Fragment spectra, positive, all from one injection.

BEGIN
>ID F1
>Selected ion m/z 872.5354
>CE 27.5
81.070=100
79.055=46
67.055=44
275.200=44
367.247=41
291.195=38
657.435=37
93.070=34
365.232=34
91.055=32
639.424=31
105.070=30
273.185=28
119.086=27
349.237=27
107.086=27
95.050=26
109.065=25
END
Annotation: By mass alone: 119.086 C9H11+, 109.065 C7H9O+, 107.086 C8H11+, 105.070 C8H9+, 95.050 C6H7O+, 93.070 C7H9+, 91.055 C7H7+, 81.070 C6H9+, 79.055 C6H7+, 67.055 C5H7+. Often a marker: 91.055 (benzyl or tropylium); isomers are possible.

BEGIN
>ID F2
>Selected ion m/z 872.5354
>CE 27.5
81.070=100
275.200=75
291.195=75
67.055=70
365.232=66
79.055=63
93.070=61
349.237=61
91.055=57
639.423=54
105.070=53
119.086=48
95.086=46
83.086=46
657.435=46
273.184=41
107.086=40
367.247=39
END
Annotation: By mass alone: 119.086 C9H11+, 107.086 C8H11+, 105.070 C8H9+, 95.086 C7H11+, 93.070 C7H9+, 91.055 C7H7+, 83.086 C6H11+, 81.070 C6H9+, 79.055 C6H7+, 67.055 C5H7+. Often a marker: 91.055 (benzyl or tropylium); isomers are possible.

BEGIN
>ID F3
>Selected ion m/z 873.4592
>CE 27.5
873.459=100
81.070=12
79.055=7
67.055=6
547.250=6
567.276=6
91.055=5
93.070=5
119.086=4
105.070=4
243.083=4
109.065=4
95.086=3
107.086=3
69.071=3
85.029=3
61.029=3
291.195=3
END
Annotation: By mass alone: 119.086 C9H11+, 109.065 C7H9O+, 107.086 C8H11+, 105.070 C8H9+, 95.086 C7H11+, 93.070 C7H9+, 91.055 C7H7+, 85.029 C4H5O2+, 81.070 C6H9+, 79.055 C6H7+, 69.071 C5H9+, 67.055 C5H7+, 61.029 C2H5O2+. Often a marker: 91.055 (benzyl or tropylium); isomers are possible.

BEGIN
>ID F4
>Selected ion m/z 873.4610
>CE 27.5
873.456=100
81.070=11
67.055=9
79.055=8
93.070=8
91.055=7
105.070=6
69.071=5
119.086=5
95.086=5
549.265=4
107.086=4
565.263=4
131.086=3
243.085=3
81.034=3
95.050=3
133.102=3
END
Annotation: By mass alone: 133.102 C10H13+, 131.086 C10H11+, 119.086 C9H11+, 107.086 C8H11+, 105.070 C8H9+, 95.086 C7H11+, 95.050 C6H7O+, 93.070 C7H9+, 91.055 C7H7+, 81.070 C6H9+, 81.034 C5H5O+, 79.055 C6H7+, 69.071 C5H9+, 67.055 C5H7+. Often a marker: 91.055 (benzyl or tropylium); isomers are possible.

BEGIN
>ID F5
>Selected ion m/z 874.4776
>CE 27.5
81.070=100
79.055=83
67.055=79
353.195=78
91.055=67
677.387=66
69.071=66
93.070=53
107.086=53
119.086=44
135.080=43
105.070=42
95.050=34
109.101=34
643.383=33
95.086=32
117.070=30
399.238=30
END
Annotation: By mass alone: 135.080 C9H11O+, 119.086 C9H11+, 117.070 C9H9+, 109.101 C8H13+, 107.086 C8H11+, 105.070 C8H9+, 95.086 C7H11+, 95.050 C6H7O+, 93.070 C7H9+, 91.055 C7H7+, 81.070 C6H9+, 79.055 C6H7+, 69.071 C5H9+, 67.055 C5H7+. Often a marker: 91.055 (benzyl or tropylium); isomers are possible.

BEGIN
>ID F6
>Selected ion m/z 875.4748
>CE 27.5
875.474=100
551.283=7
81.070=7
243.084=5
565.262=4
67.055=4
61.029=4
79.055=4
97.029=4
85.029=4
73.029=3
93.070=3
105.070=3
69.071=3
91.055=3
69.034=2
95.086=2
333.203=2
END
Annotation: By mass alone: 105.070 C8H9+, 97.029 C5H5O2+, 95.086 C7H11+, 93.070 C7H9+, 91.055 C7H7+, 85.029 C4H5O2+, 81.070 C6H9+, 79.055 C6H7+, 73.029 C3H5O2+, 69.071 C5H9+, 69.034 C4H5O+, 67.055 C5H7+, 61.029 C2H5O2+. Often a marker: 91.055 (benzyl or tropylium); isomers are possible.

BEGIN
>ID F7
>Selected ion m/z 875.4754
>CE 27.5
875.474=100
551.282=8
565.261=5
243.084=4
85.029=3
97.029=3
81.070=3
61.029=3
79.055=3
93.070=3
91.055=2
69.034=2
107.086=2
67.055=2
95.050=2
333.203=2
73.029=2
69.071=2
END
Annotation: By mass alone: 107.086 C8H11+, 97.029 C5H5O2+, 95.050 C6H7O+, 93.070 C7H9+, 91.055 C7H7+, 85.029 C4H5O2+, 81.070 C6H9+, 79.055 C6H7+, 73.029 C3H5O2+, 69.071 C5H9+, 69.034 C4H5O+, 67.055 C5H7+, 61.029 C2H5O2+. Often a marker: 91.055 (benzyl or tropylium); isomers are possible.

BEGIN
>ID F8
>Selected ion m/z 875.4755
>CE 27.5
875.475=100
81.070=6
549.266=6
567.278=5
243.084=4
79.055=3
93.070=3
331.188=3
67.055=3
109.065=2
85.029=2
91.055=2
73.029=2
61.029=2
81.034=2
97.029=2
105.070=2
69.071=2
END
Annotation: By mass alone: 109.065 C7H9O+, 105.070 C8H9+, 97.029 C5H5O2+, 93.070 C7H9+, 91.055 C7H7+, 85.029 C4H5O2+, 81.070 C6H9+, 81.034 C5H5O+, 79.055 C6H7+, 73.029 C3H5O2+, 69.071 C5H9+, 67.055 C5H7+. Often a marker: 91.055 (benzyl or tropylium); isomers are possible.

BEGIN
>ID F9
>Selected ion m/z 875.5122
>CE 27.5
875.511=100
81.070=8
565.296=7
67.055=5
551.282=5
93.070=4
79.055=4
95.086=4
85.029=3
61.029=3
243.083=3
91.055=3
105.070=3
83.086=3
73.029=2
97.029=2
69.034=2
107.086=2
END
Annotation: Ion formula probably C46H76NaO14+. Estimated probability 0.59.
Fragment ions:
61.029 C2H5O2+
67.055 C5H7+
69.034 C4H5O+
73.029 C3H5O2+
79.055 C6H7+
81.070 C6H9+
83.086 C6H11+
85.029 C4H5O2+
91.055 C7H7+
93.070 C7H9+
95.086 C7H11+
97.029 C5H5O2+
105.070 C8H9+
107.086 C8H11+
243.083 C9H16NaO6+
551.282 C27H44NaO10+
875.511 precursor

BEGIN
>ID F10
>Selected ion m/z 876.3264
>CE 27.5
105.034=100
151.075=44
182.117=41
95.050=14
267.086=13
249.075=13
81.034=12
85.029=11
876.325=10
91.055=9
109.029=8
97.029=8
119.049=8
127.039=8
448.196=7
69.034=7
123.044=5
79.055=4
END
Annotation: By mass alone: 123.044 C7H7O2+, 109.029 C6H5O2+, 97.029 C5H5O2+, 95.050 C6H7O+, 91.055 C7H7+, 85.029 C4H5O2+, 81.034 C5H5O+, 69.034 C4H5O+.

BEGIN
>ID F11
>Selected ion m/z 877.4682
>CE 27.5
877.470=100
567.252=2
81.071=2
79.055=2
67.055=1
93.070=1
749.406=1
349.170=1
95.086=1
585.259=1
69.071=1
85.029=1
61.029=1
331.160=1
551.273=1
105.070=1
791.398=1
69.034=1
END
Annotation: By mass alone: 105.070 C8H9+, 95.086 C7H11+, 93.070 C7H9+, 85.029 C4H5O2+, 81.071 C6H9+, 79.055 C6H7+, 69.034 C4H5O+, 61.029 C2H5O2+.

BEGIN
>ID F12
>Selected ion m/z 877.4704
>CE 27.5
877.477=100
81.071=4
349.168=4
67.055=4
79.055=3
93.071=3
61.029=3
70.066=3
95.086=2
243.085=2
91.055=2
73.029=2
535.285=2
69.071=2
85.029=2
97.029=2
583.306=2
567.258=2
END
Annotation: By mass alone: 97.029 C5H5O2+, 95.086 C7H11+, 93.071 C7H9+, 91.055 C7H7+, 85.029 C4H5O2+, 81.071 C6H9+, 79.055 C6H7+, 73.029 C3H5O2+, 70.066 C4H8N+, 69.071 C5H9+, 67.055 C5H7+. Often a marker: 91.055 (benzyl or tropylium), 70.066 (proline immonium); isomers are possible.

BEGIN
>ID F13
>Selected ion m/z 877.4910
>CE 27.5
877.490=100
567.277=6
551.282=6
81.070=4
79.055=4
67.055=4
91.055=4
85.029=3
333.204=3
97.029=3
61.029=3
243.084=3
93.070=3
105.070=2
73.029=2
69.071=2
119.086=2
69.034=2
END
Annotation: By mass alone: 119.086 C9H11+, 105.070 C8H9+, 97.029 C5H5O2+, 93.070 C7H9+, 91.055 C7H7+, 85.029 C4H5O2+, 81.070 C6H9+, 79.055 C6H7+, 73.029 C3H5O2+, 69.071 C5H9+, 69.034 C4H5O+, 67.055 C5H7+, 61.029 C2H5O2+. Often a marker: 91.055 (benzyl or tropylium); isomers are possible.

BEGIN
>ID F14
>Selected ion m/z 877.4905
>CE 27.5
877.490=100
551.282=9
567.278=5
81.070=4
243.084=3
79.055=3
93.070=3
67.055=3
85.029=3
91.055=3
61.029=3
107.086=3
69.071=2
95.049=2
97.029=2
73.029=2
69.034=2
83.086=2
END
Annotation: By mass alone: 107.086 C8H11+, 97.029 C5H5O2+, 95.049 C6H7O+, 93.070 C7H9+, 91.055 C7H7+, 85.029 C4H5O2+, 83.086 C6H11+, 81.070 C6H9+, 79.055 C6H7+, 73.029 C3H5O2+, 69.071 C5H9+, 69.034 C4H5O+, 67.055 C5H7+, 61.029 C2H5O2+. Often a marker: 91.055 (benzyl or tropylium); isomers are possible.

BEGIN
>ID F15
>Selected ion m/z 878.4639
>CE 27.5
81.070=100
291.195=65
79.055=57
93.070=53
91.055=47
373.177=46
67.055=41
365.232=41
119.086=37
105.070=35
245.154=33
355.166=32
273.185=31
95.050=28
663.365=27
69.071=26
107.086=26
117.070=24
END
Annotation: By mass alone: 119.086 C9H11+, 117.070 C9H9+, 107.086 C8H11+, 105.070 C8H9+, 95.050 C6H7O+, 93.070 C7H9+, 91.055 C7H7+, 81.070 C6H9+, 79.055 C6H7+, 69.071 C5H9+, 67.055 C5H7+. Often a marker: 91.055 (benzyl or tropylium); isomers are possible.

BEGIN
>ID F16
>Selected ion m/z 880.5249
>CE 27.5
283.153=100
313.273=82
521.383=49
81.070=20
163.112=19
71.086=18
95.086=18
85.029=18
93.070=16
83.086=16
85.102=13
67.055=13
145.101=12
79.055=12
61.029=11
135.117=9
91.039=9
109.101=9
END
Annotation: Likely formula C43H74O17 ([M+NH4]+, ion C43H78NO17+). Estimated probability 0.77.
Fragment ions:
61.029 C2H5O2+
67.055 C5H7+
71.086 C5H11+
79.055 C6H7+
81.070 C6H9+
83.086 C6H11+
85.029 C4H5O2+
85.102 C6H13+
91.039 C3H7O3+
93.070 C7H9+
95.086 C7H11+
109.101 C8H13+
135.117 C10H15+
145.101 C11H13+
163.112 C11H15O+
283.153 C15H23O5+
313.273 C19H37O3+
521.383 C31H53O6+

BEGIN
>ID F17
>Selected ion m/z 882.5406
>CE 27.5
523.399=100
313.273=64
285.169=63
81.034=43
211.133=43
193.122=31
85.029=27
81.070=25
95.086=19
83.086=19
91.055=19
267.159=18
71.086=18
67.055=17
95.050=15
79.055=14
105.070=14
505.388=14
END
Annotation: Likely formula C43H76O17 ([M+NH4]+, ion C43H80NO17+). Estimated probability 0.81.
Fragment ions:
67.055 C5H7+
71.086 C5H11+
79.055 C6H7+
81.034 C5H5O+
81.070 C6H9+
83.086 C6H11+
85.029 C4H5O2+
91.055 C7H7+
95.050 C6H7O+
95.086 C7H11+
105.070 C8H9+
193.122 C12H17O2+
211.133 C12H19O3+
267.159 C15H23O4+
285.169 C15H25O5+
313.273 C19H37O3+
505.388 C31H53O5+
523.399 C31H55O6+

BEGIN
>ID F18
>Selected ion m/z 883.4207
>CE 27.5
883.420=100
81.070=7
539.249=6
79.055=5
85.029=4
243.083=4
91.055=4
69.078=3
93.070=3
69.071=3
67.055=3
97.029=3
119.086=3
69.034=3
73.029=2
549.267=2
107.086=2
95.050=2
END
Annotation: By mass alone: 119.086 C9H11+, 107.086 C8H11+, 97.029 C5H5O2+, 95.050 C6H7O+, 93.070 C7H9+, 91.055 C7H7+, 85.029 C4H5O2+, 81.070 C6H9+, 79.055 C6H7+, 73.029 C3H5O2+, 69.034 C4H5O+, 67.055 C5H7+. Often a marker: 91.055 (benzyl or tropylium); isomers are possible.

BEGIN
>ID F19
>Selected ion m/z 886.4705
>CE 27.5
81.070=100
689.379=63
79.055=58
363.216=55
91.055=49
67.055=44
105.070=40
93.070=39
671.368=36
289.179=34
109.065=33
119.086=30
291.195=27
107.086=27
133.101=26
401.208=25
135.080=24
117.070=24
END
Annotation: By mass alone: 133.101 C10H13+, 119.086 C9H11+, 117.070 C9H9+, 109.065 C7H9O+, 107.086 C8H11+, 105.070 C8H9+, 93.070 C7H9+, 91.055 C7H7+, 81.070 C6H9+, 79.055 C6H7+, 67.055 C5H7+. Often a marker: 91.055 (benzyl or tropylium); isomers are possible.

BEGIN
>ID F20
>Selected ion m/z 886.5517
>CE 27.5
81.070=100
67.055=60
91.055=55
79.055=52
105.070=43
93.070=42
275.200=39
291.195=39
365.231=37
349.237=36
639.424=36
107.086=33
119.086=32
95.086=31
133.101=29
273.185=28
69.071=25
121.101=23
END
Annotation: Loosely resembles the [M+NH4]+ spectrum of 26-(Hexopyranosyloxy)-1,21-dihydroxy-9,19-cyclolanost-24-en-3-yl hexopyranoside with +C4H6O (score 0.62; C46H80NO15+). By mass alone: 133.101 C10H13+, 121.101 C9H13+, 119.086 C9H11+, 107.086 C8H11+, 105.070 C8H9+, 95.086 C7H11+, 93.070 C7H9+, 91.055 C7H7+, 81.070 C6H9+, 79.055 C6H7+, 69.071 C5H9+, 67.055 C5H7+. Often a marker: 91.055 (benzyl or tropylium); isomers are possible.

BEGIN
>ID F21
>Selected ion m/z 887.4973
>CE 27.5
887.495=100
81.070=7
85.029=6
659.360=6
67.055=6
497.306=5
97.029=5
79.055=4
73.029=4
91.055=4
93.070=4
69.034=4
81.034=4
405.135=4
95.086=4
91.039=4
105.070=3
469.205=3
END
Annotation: Likely formula C43H76O17 ([M+Na]+, ion C43H76NaO17+). Estimated probability 0.74.
Fragment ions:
67.055 C5H7+
69.034 C4H5O+
73.029 C3H5O2+
79.055 C6H7+
81.034 C5H5O+
81.070 C6H9+
85.029 C4H5O2+
91.039 C3H7O3+
91.055 C7H7+
93.070 C7H9+
95.086 C7H11+
97.029 C5H5O2+
105.070 C8H9+
405.135 C24H21O6+
469.205 C21H34NaO10+
659.360 C31H56NaO13+
887.495 precursor

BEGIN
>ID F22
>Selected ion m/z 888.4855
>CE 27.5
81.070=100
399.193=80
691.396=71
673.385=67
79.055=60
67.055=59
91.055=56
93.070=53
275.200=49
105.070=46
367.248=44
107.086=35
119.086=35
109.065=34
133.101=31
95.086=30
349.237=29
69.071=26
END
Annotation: By mass alone: 133.101 C10H13+, 119.086 C9H11+, 109.065 C7H9O+, 107.086 C8H11+, 105.070 C8H9+, 95.086 C7H11+, 93.070 C7H9+, 91.055 C7H7+, 81.070 C6H9+, 79.055 C6H7+, 69.071 C5H9+, 67.055 C5H7+. Often a marker: 91.055 (benzyl or tropylium); isomers are possible.

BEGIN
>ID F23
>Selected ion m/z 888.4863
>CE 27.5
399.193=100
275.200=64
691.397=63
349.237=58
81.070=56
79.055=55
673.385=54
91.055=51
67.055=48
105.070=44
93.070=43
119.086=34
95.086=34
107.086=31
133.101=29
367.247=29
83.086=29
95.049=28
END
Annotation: By mass alone: 133.101 C10H13+, 119.086 C9H11+, 107.086 C8H11+, 105.070 C8H9+, 95.086 C7H11+, 95.049 C6H7O+, 93.070 C7H9+, 91.055 C7H7+, 83.086 C6H11+, 81.070 C6H9+, 79.055 C6H7+, 67.055 C5H7+. Often a marker: 91.055 (benzyl or tropylium); isomers are possible.

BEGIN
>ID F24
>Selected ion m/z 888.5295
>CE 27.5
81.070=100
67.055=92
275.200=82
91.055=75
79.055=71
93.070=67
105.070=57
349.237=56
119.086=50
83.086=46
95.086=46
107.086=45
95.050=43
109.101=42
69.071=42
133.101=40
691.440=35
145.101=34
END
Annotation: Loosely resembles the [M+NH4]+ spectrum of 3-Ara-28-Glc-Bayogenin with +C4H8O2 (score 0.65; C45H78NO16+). By mass alone: 145.101 C11H13+, 133.101 C10H13+, 119.086 C9H11+, 109.101 C8H13+, 107.086 C8H11+, 105.070 C8H9+, 95.086 C7H11+, 95.050 C6H7O+, 93.070 C7H9+, 91.055 C7H7+, 83.086 C6H11+, 81.070 C6H9+, 79.055 C6H7+, 69.071 C5H9+, 67.055 C5H7+. Often a marker: 91.055 (benzyl or tropylium); isomers are possible.

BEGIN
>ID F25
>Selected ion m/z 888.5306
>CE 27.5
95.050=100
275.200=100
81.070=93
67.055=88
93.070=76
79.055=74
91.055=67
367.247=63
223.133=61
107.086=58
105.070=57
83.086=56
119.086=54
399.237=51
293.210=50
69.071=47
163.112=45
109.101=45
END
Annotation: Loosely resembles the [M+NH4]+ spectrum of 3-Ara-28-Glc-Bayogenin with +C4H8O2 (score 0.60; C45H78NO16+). By mass alone: 119.086 C9H11+, 109.101 C8H13+, 107.086 C8H11+, 105.070 C8H9+, 95.050 C6H7O+, 93.070 C7H9+, 91.055 C7H7+, 83.086 C6H11+, 81.070 C6H9+, 79.055 C6H7+, 69.071 C5H9+, 67.055 C5H7+. Often a marker: 91.055 (benzyl or tropylium); isomers are possible.

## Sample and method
Species named by the depositors: Aconitum carmichaelii
Mass spectrometer: Q Exactive
Dataset: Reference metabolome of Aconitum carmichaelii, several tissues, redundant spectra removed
